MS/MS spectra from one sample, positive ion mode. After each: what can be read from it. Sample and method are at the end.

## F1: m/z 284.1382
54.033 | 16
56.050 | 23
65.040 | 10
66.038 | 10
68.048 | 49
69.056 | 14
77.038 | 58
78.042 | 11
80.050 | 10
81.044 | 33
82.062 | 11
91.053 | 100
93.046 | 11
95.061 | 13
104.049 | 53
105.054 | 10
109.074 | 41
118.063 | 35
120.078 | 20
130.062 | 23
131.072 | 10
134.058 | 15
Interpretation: C16H18N3O2+; most likely C16H17N3O2 as [M+H]+. No structure assigned. Confidence 0.76. Retention 0.7 min.
Peak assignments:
134.058: C8H8NO+ (C8H10N2O lost)
130.062: C4H8N3O2+ (C12H10 lost)
118.063: C8H8N+ (C8H10N2O2 lost)
109.074: C6H9N2+ (C10H9NO2 lost)
104.049: C7H6N+ (C9H12N2O2 lost)
95.061: C5H7N2+ (C11H11NO2 lost)
93.046: C5H5N2+ (C11H13NO2 lost)
91.053: C7H7+ (C9H11N3O2 lost)
81.044: C4H5N2+
80.050: C5H6N+
77.038: C6H5+
68.048: C4H6N+
56.050: C3H6N+
54.033: C3H4N+

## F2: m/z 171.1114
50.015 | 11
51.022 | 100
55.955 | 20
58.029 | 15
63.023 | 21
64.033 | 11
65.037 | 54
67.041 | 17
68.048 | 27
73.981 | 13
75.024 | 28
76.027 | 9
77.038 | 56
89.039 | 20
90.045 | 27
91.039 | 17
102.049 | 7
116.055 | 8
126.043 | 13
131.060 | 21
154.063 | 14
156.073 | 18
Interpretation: Ion formula C8H15N2O2+; adduct and structure open. This scan alone may not settle the call. Confidence 0.94. Retention 0.9 min.
Peak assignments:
89.039: C7H5+ (CH10N2O2 lost)
77.038: C6H5+ (C2H10N2O2 lost)
68.048: C4H6N+ (C4H9NO2 lost)
65.037: C5H5+ (C3H10N2O2 lost)
63.023: C5H3+ (C3H12N2O2 lost)
58.029: C2H4NO+ (C6H11NO lost)
51.022: C4H3+ (C4H12N2O2 lost)

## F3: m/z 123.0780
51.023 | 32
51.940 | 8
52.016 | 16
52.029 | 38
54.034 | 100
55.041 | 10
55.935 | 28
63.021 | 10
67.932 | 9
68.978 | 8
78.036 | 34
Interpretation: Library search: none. No formula scored well. By mass alone: 54.034 C3H4N+, 52.016 C3H2N+, 51.023 C4H3+. Retention 0.7 min.

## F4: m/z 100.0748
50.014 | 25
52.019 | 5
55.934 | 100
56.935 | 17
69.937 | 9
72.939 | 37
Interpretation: Ion formula probably C5H10NO+. Some main peaks are unassigned, so the spectrum may be mixed. Retention 0.7 min.

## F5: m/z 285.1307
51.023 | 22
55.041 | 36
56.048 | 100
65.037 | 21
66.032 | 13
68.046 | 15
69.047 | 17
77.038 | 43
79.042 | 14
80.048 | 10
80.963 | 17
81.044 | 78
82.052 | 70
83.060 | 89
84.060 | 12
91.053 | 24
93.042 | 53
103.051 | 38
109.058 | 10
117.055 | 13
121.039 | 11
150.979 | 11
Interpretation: Ion formula probably C10H17N6O4+. Another ion of the same compound would help confirm this. Confidence 0.60. Retention 0.7 min.
Peak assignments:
121.039: C6H5N2O+ (C4H12N4O3 lost)
117.055: C5H9O3+ (C5H8N6O lost)
103.051: C3H7N2O2+ (C7H10N4O2 lost)
83.060: C4H7N2+
81.044: C4H5N2+
80.048: C5H6N+
77.038: C6H5+
65.037: C5H5+
56.048: C3H6N+
51.023: C4H3+

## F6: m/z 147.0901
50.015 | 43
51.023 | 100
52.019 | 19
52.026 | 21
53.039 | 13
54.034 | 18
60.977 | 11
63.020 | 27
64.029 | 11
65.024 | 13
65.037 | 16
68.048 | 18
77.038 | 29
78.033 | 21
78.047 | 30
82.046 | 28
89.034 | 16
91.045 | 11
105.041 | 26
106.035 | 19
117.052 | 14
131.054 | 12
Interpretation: C9H11N2+; most likely C9H10N2 as [M+H]+. No structure assigned. Confidence 0.78. Retention 0.7 min.
Peak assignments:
78.033: C5H4N+ (C4H7N lost)
77.038: C6H5+ (C3H6N2 lost)
68.048: C4H6N+ (C5H5N lost)
65.037: C5H5+ (C4H6N2 lost)
54.034: C3H4N+ (C6H7N lost)
53.039: C4H5+ (C5H6N2 lost)
52.019: C3H2N+ (C6H9N lost)
51.023: C4H3+ (C5H8N2 lost)
Candidates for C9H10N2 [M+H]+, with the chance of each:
Dimethylbenzimidazole, Cc1cc2nc[nH]c2cc1C: 0.49
1,3-Dimethylpyrrolo[1,2-a]pyrazine, Cc1cn2cccc2c(C)n1: 0.06
3,4-Dimethylpyrrolo[1,2-a]pyrazine, Cc1ncc2cccn2c1C: 0.05
none of these: 0.40

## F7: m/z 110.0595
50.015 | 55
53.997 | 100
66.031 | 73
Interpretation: C6H8NO+; most likely C6H7NO as [M+H]+. No structure assigned. Confidence 0.86. Retention 0.4 min.
Peak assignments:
53.997: C2NO+ (C4H8 lost)
Candidates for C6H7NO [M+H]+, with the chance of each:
Cn1cccc1C=O: 0.37
1-Methyl-2-pyridone, Cn1ccccc1=O: 0.10
3-Hydroxy-2-methylpyridine, Cc1ncccc1O: 0.04
none of these: 0.49

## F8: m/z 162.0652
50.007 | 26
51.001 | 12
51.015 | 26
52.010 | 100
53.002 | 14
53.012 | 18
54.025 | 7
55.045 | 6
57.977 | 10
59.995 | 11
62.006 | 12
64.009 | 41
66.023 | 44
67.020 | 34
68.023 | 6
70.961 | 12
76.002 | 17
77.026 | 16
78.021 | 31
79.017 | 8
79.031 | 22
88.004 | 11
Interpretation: Ion formula probably C8H8N3O+. This scan alone may not settle the call. Some main peaks are unassigned, so the spectrum may be mixed. Retention 0.8 min.

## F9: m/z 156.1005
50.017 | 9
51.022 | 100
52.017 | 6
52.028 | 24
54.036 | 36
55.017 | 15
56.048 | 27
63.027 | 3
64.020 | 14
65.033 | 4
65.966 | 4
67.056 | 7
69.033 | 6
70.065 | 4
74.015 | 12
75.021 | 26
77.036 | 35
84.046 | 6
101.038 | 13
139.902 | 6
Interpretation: C8H14NO2+; most likely C8H13NO2 as [M+H]+. No structure assigned. Confidence 0.71. Retention 0.9 min.
Peak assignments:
84.046: C4H6NO+ (C4H8O lost)
70.065: C4H8N+ (C4H6O2 lost)
69.033: C4H5O+ (C4H9NO lost)
56.048: C3H6N+ (C5H8O2 lost)
55.017: C3H3O+ (C5H11NO lost)
52.017: C3H2N+ (C5H12O2 lost)
51.022: C4H3+ (C4H11NO2 lost)

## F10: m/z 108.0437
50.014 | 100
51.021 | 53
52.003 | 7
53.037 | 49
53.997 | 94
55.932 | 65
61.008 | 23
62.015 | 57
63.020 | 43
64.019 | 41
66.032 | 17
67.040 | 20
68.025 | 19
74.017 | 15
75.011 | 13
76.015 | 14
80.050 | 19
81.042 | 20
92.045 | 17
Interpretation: C6H6NO+; most likely C6H5NO as [M+H]+. No structure assigned. Confidence 0.72. Retention 0.5 min.
Peak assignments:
80.050: C5H6N+ (CO lost)
66.032: C4H4N+ (C2H2O lost)
64.019: C4H2N+ (C2H4O lost)
53.997: C2NO+ (C4H6 lost)

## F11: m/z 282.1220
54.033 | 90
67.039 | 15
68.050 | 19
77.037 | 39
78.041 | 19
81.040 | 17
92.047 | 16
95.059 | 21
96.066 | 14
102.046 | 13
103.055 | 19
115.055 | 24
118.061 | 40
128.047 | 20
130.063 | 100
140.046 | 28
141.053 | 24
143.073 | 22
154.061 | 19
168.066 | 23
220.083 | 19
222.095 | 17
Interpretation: Ion formula probably C16H16N3O2+. This scan alone may not settle the call. Confidence 0.73. Retention 0.8 min.
Peak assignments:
154.061: C6H8N3O2+ (C10H8 lost)
140.046: C5H6N3O2+ (C11H10 lost)
130.063: C9H8N+ (C7H8N2O2 lost)
118.061: C3H8N3O2+ (C13H8 lost)
115.055: C9H7+ (C7H9N3O2 lost)
103.055: C8H7+ (C8H9N3O2 lost)
95.059: C5H7N2+ (C11H9NO2 lost)
77.037: C6H5+
68.050: C4H6N+
54.033: C3H4N+

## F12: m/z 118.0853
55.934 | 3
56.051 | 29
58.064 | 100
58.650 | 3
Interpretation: Ion formula C5H12NO2+; adduct and structure open. Confidence 0.98. Retention 0.2 min.
Peak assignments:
58.064: C3H8N+ (C2H4O2 lost)
56.051: C3H6N+ (C2H6O2 lost)

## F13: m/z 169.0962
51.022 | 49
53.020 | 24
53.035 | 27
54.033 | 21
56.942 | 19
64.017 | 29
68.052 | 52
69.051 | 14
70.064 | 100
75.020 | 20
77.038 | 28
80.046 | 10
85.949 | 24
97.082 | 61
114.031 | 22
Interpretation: C8H13N2O2+; most likely C8H12N2O2 as [M+H]+. No structure assigned. Some main peaks are unassigned, so the spectrum may be mixed. Retention 0.6 min.

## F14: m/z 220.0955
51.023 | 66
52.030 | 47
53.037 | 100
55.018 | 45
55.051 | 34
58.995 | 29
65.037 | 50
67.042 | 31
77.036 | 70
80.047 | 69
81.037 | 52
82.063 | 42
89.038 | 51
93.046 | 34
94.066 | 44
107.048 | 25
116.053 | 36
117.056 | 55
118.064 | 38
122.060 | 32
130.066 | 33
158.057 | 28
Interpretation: Ion formula probably C12H14NO3+. This scan alone may not settle the call. Confidence 0.89. Retention 0.7 min.
Peak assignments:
130.066: C9H8N+ (C3H6O3 lost)
122.060: C7H8NO+ (C5H6O2 lost)
118.064: C8H8N+ (C4H6O3 lost)
107.048: C7H7O+ (C5H7NO2 lost)
94.066: C6H8N+ (C6H6O3 lost)
89.038: C7H5+ (C5H9NO3 lost)
65.037: C5H5+ (C7H9NO3 lost)
55.018: C3H3O+ (C9H11NO2 lost)
53.037: C4H5+ (C8H9NO3 lost)
51.023: C4H3+ (C8H11NO3 lost)

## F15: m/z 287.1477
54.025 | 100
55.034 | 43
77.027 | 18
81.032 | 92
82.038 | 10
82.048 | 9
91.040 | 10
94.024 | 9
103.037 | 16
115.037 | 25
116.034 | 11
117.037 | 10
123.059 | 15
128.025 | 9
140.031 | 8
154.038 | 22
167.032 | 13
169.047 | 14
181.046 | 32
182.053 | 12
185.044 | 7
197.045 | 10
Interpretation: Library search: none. No formula scored well. By mass alone: 103.037 C4H7O3+, 82.038 C3H4N3+. Retention 0.9 min.

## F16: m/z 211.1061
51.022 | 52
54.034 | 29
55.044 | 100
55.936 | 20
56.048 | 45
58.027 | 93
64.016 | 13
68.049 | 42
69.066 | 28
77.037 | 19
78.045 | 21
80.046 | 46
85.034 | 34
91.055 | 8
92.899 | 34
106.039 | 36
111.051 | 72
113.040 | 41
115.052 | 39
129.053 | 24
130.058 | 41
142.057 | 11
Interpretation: Ion formula probably C10H15N2O3+. This scan alone may not settle the call. Retention 0.7 min.

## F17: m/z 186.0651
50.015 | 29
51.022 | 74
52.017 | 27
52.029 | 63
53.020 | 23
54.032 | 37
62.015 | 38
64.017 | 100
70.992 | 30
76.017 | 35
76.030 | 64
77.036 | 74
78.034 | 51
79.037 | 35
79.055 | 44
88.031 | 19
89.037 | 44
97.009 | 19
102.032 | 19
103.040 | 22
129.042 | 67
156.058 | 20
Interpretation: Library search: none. No formula scored well. By mass alone: 79.055 C6H7+, 78.034 C5H4N+, 52.017 C3H2N+. Retention 0.7 min.

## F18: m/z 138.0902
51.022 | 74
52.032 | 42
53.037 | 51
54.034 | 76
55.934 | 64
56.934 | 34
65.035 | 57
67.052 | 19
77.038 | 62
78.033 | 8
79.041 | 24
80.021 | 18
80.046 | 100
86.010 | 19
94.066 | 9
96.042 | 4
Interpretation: C8H12NO+; most likely C8H11NO as [M+H]+. No structure assigned. Some main peaks are unassigned, so the spectrum may be mixed. Retention 0.6 min.

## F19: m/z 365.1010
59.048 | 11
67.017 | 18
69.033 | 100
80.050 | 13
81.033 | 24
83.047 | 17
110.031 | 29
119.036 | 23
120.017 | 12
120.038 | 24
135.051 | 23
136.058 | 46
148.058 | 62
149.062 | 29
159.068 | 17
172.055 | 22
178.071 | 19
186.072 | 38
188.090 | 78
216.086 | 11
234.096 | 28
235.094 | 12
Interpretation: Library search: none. No formula scored well. By mass alone: 80.050 C5H6N+, 59.048 C3H7O+. Retention 0.3 min.

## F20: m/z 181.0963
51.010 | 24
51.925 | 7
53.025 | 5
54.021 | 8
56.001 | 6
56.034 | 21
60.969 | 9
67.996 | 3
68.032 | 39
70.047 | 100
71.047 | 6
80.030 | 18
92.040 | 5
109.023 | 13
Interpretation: Ion formula probably C9H13N2O2+. This scan alone may not settle the call. Some main peaks are unassigned, so the spectrum may be mixed. Retention 0.5 min.

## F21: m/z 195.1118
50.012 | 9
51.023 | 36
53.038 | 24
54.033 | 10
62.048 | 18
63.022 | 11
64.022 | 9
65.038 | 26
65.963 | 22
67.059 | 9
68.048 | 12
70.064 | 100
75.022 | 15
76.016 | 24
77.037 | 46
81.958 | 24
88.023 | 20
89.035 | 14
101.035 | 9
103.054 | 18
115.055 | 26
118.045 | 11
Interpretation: Tentatively O=C1C2CCCN2C(=O)C2CCCN12 or a related isomer (C10H14N2O2, [M+H]+). This scan alone may not settle the call. Confidence 0.57. Retention 0.9 min.
Peak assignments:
115.055: C9H7+ (CH8N2O2 lost)
103.054: C8H7+ (C2H8N2O2 lost)
101.035: C3H5N2O2+ (C7H10 lost)
89.035: C2H5N2O2+ (C8H10 lost)
77.037: C6H5+ (C4H10N2O2 lost)
70.064: C4H8N+ (C6H7NO2 lost)
65.038: C5H5+ (C5H10N2O2 lost)
63.022: C5H3+ (C5H12N2O2 lost)
54.033: C3H4N+ (C7H11NO2 lost)
53.038: C4H5+ (C6H10N2O2 lost)
51.023: C4H3+ (C6H12N2O2 lost)
Candidates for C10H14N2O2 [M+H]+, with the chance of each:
O=C1C2CCCN2C(=O)C2CCCN12: 0.57
C=CCC1NC(=O)C2CCCN2C1=O: 0.04
none of these: 0.39

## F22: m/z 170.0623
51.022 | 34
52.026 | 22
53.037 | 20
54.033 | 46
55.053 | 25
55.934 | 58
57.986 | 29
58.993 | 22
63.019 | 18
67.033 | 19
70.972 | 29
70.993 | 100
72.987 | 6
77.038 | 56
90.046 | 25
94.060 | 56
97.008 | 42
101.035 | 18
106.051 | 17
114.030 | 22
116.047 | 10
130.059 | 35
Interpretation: Ion formula C8H12NOS+; adduct and structure open. This scan alone may not settle the call. Some main peaks are unassigned, so the spectrum may be mixed. Retention 0.7 min.

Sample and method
Source: Antarctic bacteria
MS platform: Agilent QTOF
Study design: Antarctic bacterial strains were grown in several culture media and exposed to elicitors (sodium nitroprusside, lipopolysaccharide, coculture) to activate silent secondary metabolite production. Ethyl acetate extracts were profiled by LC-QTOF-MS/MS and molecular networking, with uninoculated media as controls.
Treatment: sodium nitroprusside (SNP)
Medium: M2
Dataset: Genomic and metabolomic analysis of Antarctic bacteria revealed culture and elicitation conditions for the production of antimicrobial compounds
